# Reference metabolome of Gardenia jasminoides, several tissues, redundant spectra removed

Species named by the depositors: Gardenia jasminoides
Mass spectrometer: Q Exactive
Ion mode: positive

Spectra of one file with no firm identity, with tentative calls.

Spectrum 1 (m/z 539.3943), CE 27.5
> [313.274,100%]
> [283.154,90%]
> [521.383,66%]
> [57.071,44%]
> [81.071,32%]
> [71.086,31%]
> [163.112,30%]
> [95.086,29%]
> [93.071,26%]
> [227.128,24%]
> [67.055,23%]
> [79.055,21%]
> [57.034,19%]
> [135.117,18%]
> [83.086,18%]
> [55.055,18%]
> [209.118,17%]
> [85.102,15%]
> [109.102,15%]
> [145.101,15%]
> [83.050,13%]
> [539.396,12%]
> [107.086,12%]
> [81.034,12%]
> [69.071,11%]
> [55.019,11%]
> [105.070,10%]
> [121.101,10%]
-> Best ion formula, uncertain: C31H55O7+.
Peak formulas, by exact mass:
539.396 = C31H55O7+ precursor
521.383 = C31H53O6+ (loss of H2O)
313.274 = C19H37O3+
283.154 = C15H23O5+
227.128 = C12H19O4+
209.118 = C12H17O3+
163.112 = C11H15O+
145.101 = C11H13+
135.117 = C10H15+
121.101 = C9H13+
109.102 = C8H13+
107.086 = C8H11+
105.070 = C8H9+
95.086 = C7H11+
93.071 = C7H9+
85.102 = C6H13+
83.086 = C6H11+
83.050 = C5H7O+
81.071 = C6H9+
81.034 = C5H5O+
79.055 = C6H7+
71.086 = C5H11+
69.071 = C5H9+
67.055 = C5H7+
57.071 = C4H9+
57.034 = C3H5O+
55.055 = C4H7+
55.019 = C3H3O+

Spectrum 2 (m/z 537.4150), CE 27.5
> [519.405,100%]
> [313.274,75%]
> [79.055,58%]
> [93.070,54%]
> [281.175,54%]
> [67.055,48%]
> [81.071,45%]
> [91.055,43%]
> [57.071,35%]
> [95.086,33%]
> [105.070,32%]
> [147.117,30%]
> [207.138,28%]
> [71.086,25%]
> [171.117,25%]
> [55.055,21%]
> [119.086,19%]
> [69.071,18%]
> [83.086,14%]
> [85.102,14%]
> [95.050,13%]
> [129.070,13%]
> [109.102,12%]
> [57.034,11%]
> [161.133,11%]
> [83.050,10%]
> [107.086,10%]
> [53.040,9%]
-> Best ion formula, uncertain: C32H57O6+.
Peak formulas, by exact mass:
519.405 = C32H55O5+ (loss of H2O)
313.274 = C19H37O3+
281.175 = C16H25O4+
207.138 = C13H19O2+
171.117 = C13H15+
161.133 = C12H17+
147.117 = C11H15+
129.070 = C10H9+
119.086 = C9H11+
109.102 = C8H13+
107.086 = C8H11+
105.070 = C8H9+
95.086 = C7H11+
95.050 = C6H7O+
93.070 = C7H9+
91.055 = C7H7+
85.102 = C6H13+
83.086 = C6H11+
83.050 = C5H7O+
81.071 = C6H9+
79.055 = C6H7+
71.086 = C5H11+
69.071 = C5H9+
67.055 = C5H7+
57.071 = C4H9+
57.034 = C3H5O+
55.055 = C4H7+
53.040 = C4H5+

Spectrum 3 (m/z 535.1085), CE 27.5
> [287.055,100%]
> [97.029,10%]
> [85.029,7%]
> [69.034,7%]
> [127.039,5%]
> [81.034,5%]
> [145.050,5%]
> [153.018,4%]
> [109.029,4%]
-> Likely UNII-Y21Y84KXUM, O=C(O)CC(=O)OCC1OC(Oc2c(-c3ccc(O)cc3)oc3cc(O)cc(O)c3c2=O)C(O)C(O)C1O or a close isomer (C24H22O14, [M+H]+). Likely class: Flavonoids. (p = 0.75).
Chance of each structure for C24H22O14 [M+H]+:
0.75 UNII-Y21Y84KXUM, O=C(O)CC(=O)OCC1OC(Oc2c(-c3ccc(O)cc3)oc3cc(O)cc(O)c3c2=O)C(O)C(O)C1O
0.25 something else
Peak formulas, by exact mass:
287.055 = C15H11O6+
145.050 = C6H9O4+
127.039 = C6H7O3+
97.029 = C5H5O2+
85.029 = C4H5O2+
81.034 = C5H5O+
69.034 = C4H5O+

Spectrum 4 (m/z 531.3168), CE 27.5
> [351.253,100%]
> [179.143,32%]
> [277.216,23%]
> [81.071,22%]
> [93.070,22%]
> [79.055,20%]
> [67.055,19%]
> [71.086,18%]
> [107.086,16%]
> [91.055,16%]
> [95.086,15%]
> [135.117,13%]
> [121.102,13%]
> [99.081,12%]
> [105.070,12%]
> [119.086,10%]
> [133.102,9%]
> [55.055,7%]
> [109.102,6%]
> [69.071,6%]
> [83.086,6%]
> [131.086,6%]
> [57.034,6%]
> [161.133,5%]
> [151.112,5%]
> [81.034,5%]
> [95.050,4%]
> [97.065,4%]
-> A weak lead: MGMG 18:3;O, C27H46O10, [M+H]+. (p = 0.54).
Peak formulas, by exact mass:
351.253 = C21H35O4+
277.216 = C18H29O2+
179.143 = C12H19O+
161.133 = C12H17+
151.112 = C10H15O+
135.117 = C10H15+
133.102 = C10H13+
131.086 = C10H11+
121.102 = C9H13+
119.086 = C9H11+
109.102 = C8H13+
107.086 = C8H11+
105.070 = C8H9+
99.081 = C6H11O+
97.065 = C6H9O+
95.086 = C7H11+
95.050 = C6H7O+
93.070 = C7H9+
91.055 = C7H7+
83.086 = C6H11+
81.071 = C6H9+
81.034 = C5H5O+
79.055 = C6H7+
71.086 = C5H11+
69.071 = C5H9+
67.055 = C5H7+
57.034 = C3H5O+
55.055 = C4H7+

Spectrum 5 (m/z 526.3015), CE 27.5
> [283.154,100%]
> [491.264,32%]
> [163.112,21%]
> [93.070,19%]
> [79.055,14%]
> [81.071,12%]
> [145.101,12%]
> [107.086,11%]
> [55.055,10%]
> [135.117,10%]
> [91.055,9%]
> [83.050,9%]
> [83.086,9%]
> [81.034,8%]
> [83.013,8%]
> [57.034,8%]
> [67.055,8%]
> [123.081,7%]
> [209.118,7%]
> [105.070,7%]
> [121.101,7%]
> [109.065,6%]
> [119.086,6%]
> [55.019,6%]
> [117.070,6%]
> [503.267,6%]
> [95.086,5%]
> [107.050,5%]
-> Ion C27H44NO9+, likely [M+NH4]+ of C27H40O9; structure open. (p = 0.89).
Peak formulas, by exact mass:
491.264 = C27H39O8+ (loss of H2O + NH3)
283.154 = C15H23O5+
209.118 = C12H17O3+
163.112 = C11H15O+
145.101 = C11H13+
135.117 = C10H15+
123.081 = C8H11O+
121.101 = C9H13+
119.086 = C9H11+
117.070 = C9H9+
109.065 = C7H9O+
107.086 = C8H11+
107.050 = C7H7O+
105.070 = C8H9+
95.086 = C7H11+
93.070 = C7H9+
91.055 = C7H7+
83.086 = C6H11+
83.050 = C5H7O+
83.013 = C4H3O2+
81.071 = C6H9+
81.034 = C5H5O+
79.055 = C6H7+
67.055 = C5H7+
57.034 = C3H5O+
55.055 = C4H7+
55.019 = C3H3O+

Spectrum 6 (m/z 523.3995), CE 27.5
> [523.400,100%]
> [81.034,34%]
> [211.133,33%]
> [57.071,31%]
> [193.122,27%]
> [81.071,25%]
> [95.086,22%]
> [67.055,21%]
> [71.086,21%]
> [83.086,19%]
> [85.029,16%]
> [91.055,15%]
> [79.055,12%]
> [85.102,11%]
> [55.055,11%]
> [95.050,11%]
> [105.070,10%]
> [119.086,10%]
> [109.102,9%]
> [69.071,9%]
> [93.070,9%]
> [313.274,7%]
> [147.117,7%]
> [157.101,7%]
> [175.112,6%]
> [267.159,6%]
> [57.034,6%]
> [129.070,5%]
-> Best ion formula, uncertain: C31H55O6+. (p = 0.81).
Peak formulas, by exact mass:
523.400 = C31H55O6+ precursor
313.274 = C19H37O3+
267.159 = C15H23O4+
211.133 = C12H19O3+
193.122 = C12H17O2+
175.112 = C12H15O+
157.101 = C12H13+
147.117 = C11H15+
129.070 = C10H9+
119.086 = C9H11+
109.102 = C8H13+
105.070 = C8H9+
95.086 = C7H11+
95.050 = C6H7O+
93.070 = C7H9+
91.055 = C7H7+
85.102 = C6H13+
85.029 = C4H5O2+
83.086 = C6H11+
81.071 = C6H9+
81.034 = C5H5O+
79.055 = C6H7+
71.086 = C5H11+
69.071 = C5H9+
67.055 = C5H7+
57.071 = C4H9+
57.034 = C3H5O+
55.055 = C4H7+

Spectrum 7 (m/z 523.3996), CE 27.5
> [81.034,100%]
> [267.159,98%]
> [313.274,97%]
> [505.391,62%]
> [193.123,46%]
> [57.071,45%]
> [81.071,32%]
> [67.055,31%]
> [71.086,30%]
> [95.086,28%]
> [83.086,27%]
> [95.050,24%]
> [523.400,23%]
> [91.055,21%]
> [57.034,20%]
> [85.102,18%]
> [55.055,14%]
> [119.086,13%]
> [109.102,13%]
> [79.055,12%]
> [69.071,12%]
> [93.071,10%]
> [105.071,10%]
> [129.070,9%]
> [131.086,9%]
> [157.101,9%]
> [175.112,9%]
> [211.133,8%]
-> Mass differences fit H2O to 505.391. Small ions: 157.101 C12H13+, 131.086 C10H11+, 129.070 C10H9+, 119.086 C9H11+, 109.102 C8H13+, 105.071 C8H9+, 95.086 C7H11+, 95.050 C6H7O+, 91.055 C7H7+, 81.071 C6H9+. Commonly read as 91.055 (benzyl or tropylium), though other structures fit.

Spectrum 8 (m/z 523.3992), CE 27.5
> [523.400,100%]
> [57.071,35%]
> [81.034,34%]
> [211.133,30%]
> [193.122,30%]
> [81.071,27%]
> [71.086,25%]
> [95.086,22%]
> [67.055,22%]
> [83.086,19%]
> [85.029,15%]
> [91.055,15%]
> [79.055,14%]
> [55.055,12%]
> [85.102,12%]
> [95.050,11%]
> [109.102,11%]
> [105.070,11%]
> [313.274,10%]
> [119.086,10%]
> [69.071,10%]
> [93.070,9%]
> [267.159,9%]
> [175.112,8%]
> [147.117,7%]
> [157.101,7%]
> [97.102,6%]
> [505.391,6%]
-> Best ion formula, uncertain: C31H55O6+. (p = 0.81).
Peak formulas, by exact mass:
523.400 = C31H55O6+ precursor
505.391 = C31H53O5+ (loss of H2O)
313.274 = C19H37O3+
267.159 = C15H23O4+
211.133 = C12H19O3+
193.122 = C12H17O2+
175.112 = C12H15O+
157.101 = C12H13+
147.117 = C11H15+
119.086 = C9H11+
109.102 = C8H13+
105.070 = C8H9+
97.102 = C7H13+
95.086 = C7H11+
95.050 = C6H7O+
93.070 = C7H9+
91.055 = C7H7+
85.102 = C6H13+
85.029 = C4H5O2+
83.086 = C6H11+
81.071 = C6H9+
81.034 = C5H5O+
79.055 = C6H7+
71.086 = C5H11+
69.071 = C5H9+
67.055 = C5H7+
57.071 = C4H9+
55.055 = C4H7+

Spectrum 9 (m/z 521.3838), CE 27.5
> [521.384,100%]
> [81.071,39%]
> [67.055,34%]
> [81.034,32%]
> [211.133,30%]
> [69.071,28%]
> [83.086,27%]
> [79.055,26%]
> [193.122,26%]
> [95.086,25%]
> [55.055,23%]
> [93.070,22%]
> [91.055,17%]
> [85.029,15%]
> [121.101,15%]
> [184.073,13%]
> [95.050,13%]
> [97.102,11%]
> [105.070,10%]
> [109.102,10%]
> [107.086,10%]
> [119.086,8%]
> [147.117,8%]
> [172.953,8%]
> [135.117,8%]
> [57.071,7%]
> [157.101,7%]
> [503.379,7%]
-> Small ions: 157.101 C12H13+, 147.117 C11H15+, 135.117 C10H15+, 121.101 C9H13+, 119.086 C9H11+, 109.102 C8H13+, 107.086 C8H11+, 105.070 C8H9+, 97.102 C7H13+, 95.086 C7H11+, 95.050 C6H7O+, 93.070 C7H9+, 91.055 C7H7+, 85.029 C4H5O2+, 83.086 C6H11+, 81.071 C6H9+, 81.034 C5H5O+, 79.055 C6H7+. Commonly read as 91.055 (benzyl or tropylium), though other structures fit.

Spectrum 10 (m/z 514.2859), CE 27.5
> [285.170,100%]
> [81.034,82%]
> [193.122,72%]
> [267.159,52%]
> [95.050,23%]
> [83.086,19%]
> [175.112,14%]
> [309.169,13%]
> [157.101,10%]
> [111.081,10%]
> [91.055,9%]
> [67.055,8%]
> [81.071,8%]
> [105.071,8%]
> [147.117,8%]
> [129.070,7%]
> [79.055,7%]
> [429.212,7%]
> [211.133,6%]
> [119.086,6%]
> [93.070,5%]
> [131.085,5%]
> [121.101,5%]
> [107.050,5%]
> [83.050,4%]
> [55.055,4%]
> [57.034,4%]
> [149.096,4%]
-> Ion C22H44NO12+, likely [M+NH4]+ of C22H40O12; structure open. (p = 0.96).
Peak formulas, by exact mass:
429.212 = C21H33O9+ (loss of CH11NO3)
267.159 = C15H23O4+
211.133 = C12H19O3+
193.122 = C12H17O2+
175.112 = C12H15O+
157.101 = C12H13+
147.117 = C11H15+
131.085 = C10H11+
129.070 = C10H9+
121.101 = C9H13+
119.086 = C9H11+
111.081 = C7H11O+
107.050 = C7H7O+
105.071 = C8H9+
95.050 = C6H7O+
93.070 = C7H9+
91.055 = C7H7+
83.086 = C6H11+
83.050 = C5H7O+
81.071 = C6H9+
81.034 = C5H5O+
79.055 = C6H7+
67.055 = C5H7+

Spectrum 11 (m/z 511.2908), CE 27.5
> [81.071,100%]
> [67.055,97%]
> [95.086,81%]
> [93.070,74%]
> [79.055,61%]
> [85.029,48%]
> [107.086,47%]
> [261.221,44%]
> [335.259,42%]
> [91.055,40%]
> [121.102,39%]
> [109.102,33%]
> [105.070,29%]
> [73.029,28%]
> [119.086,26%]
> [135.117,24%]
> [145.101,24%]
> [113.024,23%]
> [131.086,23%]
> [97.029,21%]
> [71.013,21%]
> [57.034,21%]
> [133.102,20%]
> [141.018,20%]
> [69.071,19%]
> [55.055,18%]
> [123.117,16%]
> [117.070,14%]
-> Best ion formula, uncertain: C27H43O9+. (p = 0.81).
Peak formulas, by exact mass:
335.259 = C21H35O3+
261.221 = C18H29O+
145.101 = C11H13+
141.018 = C6H5O4+
135.117 = C10H15+
133.102 = C10H13+
131.086 = C10H11+
123.117 = C9H15+
121.102 = C9H13+
119.086 = C9H11+
117.070 = C9H9+
113.024 = C5H5O3+
109.102 = C8H13+
107.086 = C8H11+
105.070 = C8H9+
97.029 = C5H5O2+
95.086 = C7H11+
93.070 = C7H9+
91.055 = C7H7+
85.029 = C4H5O2+
81.071 = C6H9+
79.055 = C6H7+
73.029 = C3H5O2+
71.013 = C3H3O2+
69.071 = C5H9+
67.055 = C5H7+
57.034 = C3H5O+
55.055 = C4H7+

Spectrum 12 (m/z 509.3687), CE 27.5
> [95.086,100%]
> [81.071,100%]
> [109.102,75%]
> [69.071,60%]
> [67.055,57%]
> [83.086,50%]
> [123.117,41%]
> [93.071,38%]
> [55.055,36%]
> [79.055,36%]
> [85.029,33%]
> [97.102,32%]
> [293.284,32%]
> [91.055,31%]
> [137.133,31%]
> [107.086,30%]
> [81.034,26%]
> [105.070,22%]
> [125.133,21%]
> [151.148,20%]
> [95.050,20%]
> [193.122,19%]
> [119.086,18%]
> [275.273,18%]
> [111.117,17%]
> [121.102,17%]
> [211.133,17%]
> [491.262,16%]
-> Best ion formula, uncertain: C26H53O9+. (p = 0.58).
Peak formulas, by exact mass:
275.273 = C20H35+
211.133 = C12H19O3+
193.122 = C12H17O2+
151.148 = C11H19+
137.133 = C10H17+
125.133 = C9H17+
123.117 = C9H15+
121.102 = C9H13+
119.086 = C9H11+
111.117 = C8H15+
109.102 = C8H13+
107.086 = C8H11+
105.070 = C8H9+
97.102 = C7H13+
95.086 = C7H11+
95.050 = C6H7O+
93.071 = C7H9+
91.055 = C7H7+
85.029 = C4H5O2+
83.086 = C6H11+
81.071 = C6H9+
81.034 = C5H5O+
79.055 = C6H7+
69.071 = C5H9+
67.055 = C5H7+
55.055 = C4H7+

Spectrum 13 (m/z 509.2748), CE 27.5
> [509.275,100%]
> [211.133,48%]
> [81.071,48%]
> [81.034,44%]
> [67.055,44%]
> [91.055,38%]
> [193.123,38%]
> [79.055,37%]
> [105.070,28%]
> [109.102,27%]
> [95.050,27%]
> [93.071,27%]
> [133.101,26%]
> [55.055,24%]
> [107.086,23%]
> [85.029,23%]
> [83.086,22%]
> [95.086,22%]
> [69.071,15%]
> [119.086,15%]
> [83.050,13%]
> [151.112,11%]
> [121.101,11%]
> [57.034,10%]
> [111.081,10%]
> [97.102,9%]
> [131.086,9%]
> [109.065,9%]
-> Best ion formula, uncertain: C27H41O9+. (p = 0.79).
Peak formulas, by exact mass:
509.275 = C27H41O9+ precursor
211.133 = C12H19O3+
193.123 = C12H17O2+
151.112 = C10H15O+
133.101 = C10H13+
131.086 = C10H11+
121.101 = C9H13+
119.086 = C9H11+
111.081 = C7H11O+
109.102 = C8H13+
109.065 = C7H9O+
107.086 = C8H11+
105.070 = C8H9+
97.102 = C7H13+
95.086 = C7H11+
95.050 = C6H7O+
93.071 = C7H9+
91.055 = C7H7+
85.029 = C4H5O2+
83.086 = C6H11+
83.050 = C5H7O+
81.071 = C6H9+
81.034 = C5H5O+
79.055 = C6H7+
69.071 = C5H9+
67.055 = C5H7+
57.034 = C3H5O+
55.055 = C4H7+

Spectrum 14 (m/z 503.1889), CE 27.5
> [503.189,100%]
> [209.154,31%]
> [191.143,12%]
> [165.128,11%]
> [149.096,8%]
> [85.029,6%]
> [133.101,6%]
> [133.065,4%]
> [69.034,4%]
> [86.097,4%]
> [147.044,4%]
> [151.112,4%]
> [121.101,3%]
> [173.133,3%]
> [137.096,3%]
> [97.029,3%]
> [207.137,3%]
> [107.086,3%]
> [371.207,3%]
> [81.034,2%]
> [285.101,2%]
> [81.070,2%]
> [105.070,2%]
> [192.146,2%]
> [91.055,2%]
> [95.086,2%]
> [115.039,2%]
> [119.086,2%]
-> Small ions: 173.133 C13H17+, 165.128 C11H17O+, 151.112 C10H15O+, 149.096 C10H13O+, 137.096 C9H13O+, 133.101 C10H13+, 121.101 C9H13+, 119.086 C9H11+, 115.039 C5H7O3+, 107.086 C8H11+, 105.070 C8H9+, 97.029 C5H5O2+, 95.086 C7H11+, 91.055 C7H7+, 86.097 C5H12N+, 85.029 C4H5O2+, 81.070 C6H9+, 81.034 C5H5O+.

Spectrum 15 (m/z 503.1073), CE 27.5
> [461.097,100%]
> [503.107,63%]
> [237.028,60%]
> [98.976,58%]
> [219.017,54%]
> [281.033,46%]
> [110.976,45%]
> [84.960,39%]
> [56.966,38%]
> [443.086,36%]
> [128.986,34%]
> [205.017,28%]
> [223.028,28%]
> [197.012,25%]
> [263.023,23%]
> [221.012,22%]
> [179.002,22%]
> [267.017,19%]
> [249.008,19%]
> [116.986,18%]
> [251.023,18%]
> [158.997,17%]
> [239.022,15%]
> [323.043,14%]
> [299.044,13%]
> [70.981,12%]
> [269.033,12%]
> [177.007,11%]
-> Likely calcium adduct ion: CaC17H25N3O12+. (p = 0.53)

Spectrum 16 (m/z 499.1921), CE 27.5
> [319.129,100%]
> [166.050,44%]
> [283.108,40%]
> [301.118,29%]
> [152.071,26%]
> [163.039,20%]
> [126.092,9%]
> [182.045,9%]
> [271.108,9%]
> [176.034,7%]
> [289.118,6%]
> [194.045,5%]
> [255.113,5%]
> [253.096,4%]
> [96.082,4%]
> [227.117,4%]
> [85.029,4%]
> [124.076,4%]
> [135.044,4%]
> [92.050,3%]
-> Ion C22H31N2O11+, likely [M+H]+ of C22H30N2O11; structure open. (p = 0.83).
Peak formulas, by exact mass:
319.129 = C16H19N2O5+
301.118 = C16H17N2O4+
289.118 = C15H17N2O4+
271.108 = C15H15N2O3+
255.113 = C15H15N2O2+
194.045 = C9H8NO4+
182.045 = C8H8NO4+
176.034 = C9H6NO3+
166.050 = C8H8NO3+
163.039 = C9H7O3+
152.071 = C8H10NO2+
126.092 = C7H12NO+
96.082 = C6H10N+
85.029 = C4H5O2+

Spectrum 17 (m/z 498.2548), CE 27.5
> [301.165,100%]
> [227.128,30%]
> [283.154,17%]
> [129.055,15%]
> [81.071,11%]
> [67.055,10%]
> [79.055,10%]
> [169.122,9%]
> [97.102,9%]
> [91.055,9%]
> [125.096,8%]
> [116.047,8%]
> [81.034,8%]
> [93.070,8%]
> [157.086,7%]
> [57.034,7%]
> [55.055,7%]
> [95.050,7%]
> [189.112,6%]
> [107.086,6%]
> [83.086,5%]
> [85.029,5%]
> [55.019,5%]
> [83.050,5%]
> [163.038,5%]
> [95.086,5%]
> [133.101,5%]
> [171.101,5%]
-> Ion C21H40NO12+, likely [M+NH4]+ of C21H36O12; structure open. (p = 0.80).
Peak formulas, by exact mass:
301.165 = C15H25O6+
227.128 = C12H19O4+
189.112 = C9H17O4+
171.101 = C9H15O3+
169.122 = C10H17O2+
163.038 = C9H7O3+
157.086 = C8H13O3+
133.101 = C10H13+
129.055 = C6H9O3+
125.096 = C8H13O+
107.086 = C8H11+
97.102 = C7H13+
95.086 = C7H11+
95.050 = C6H7O+
93.070 = C7H9+
91.055 = C7H7+
85.029 = C4H5O2+
83.086 = C6H11+
83.050 = C5H7O+
81.071 = C6H9+
81.034 = C5H5O+
79.055 = C6H7+
67.055 = C5H7+
57.034 = C3H5O+
55.055 = C4H7+
55.019 = C3H3O+

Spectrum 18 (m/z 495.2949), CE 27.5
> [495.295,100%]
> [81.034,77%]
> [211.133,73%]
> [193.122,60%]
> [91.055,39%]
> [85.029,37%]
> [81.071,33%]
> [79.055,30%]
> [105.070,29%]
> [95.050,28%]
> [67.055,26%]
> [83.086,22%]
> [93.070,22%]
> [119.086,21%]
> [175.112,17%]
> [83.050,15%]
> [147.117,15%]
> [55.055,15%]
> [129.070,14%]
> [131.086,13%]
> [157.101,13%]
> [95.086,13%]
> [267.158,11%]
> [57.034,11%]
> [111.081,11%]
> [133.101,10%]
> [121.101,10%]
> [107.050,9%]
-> Best ion formula, uncertain: C27H43O8+. (p = 0.83).
Peak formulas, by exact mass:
495.295 = C27H43O8+ precursor
211.133 = C12H19O3+
193.122 = C12H17O2+
175.112 = C12H15O+
157.101 = C12H13+
147.117 = C11H15+
133.101 = C10H13+
131.086 = C10H11+
129.070 = C10H9+
121.101 = C9H13+
119.086 = C9H11+
111.081 = C7H11O+
107.050 = C7H7O+
105.070 = C8H9+
95.086 = C7H11+
95.050 = C6H7O+
93.070 = C7H9+
91.055 = C7H7+
85.029 = C4H5O2+
83.086 = C6H11+
83.050 = C5H7O+
81.071 = C6H9+
81.034 = C5H5O+
79.055 = C6H7+
67.055 = C5H7+
57.034 = C3H5O+
55.055 = C4H7+

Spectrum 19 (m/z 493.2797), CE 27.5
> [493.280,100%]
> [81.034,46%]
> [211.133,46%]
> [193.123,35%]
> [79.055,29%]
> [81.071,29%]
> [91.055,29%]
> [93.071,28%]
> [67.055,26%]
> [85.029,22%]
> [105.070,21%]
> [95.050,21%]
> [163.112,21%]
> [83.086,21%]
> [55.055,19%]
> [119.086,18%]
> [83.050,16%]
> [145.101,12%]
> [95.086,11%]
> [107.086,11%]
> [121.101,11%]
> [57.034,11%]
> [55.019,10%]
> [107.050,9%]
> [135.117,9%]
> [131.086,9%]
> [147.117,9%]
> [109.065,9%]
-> Best ion formula, uncertain: C27H41O8+. (p = 0.81).
Peak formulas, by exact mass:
493.280 = C27H41O8+ precursor
211.133 = C12H19O3+
193.123 = C12H17O2+
163.112 = C11H15O+
147.117 = C11H15+
145.101 = C11H13+
135.117 = C10H15+
131.086 = C10H11+
121.101 = C9H13+
119.086 = C9H11+
109.065 = C7H9O+
107.086 = C8H11+
107.050 = C7H7O+
105.070 = C8H9+
95.086 = C7H11+
95.050 = C6H7O+
93.071 = C7H9+
91.055 = C7H7+
85.029 = C4H5O2+
83.086 = C6H11+
83.050 = C5H7O+
81.071 = C6H9+
81.034 = C5H5O+
79.055 = C6H7+
67.055 = C5H7+
57.034 = C3H5O+
55.055 = C4H7+
55.019 = C3H3O+
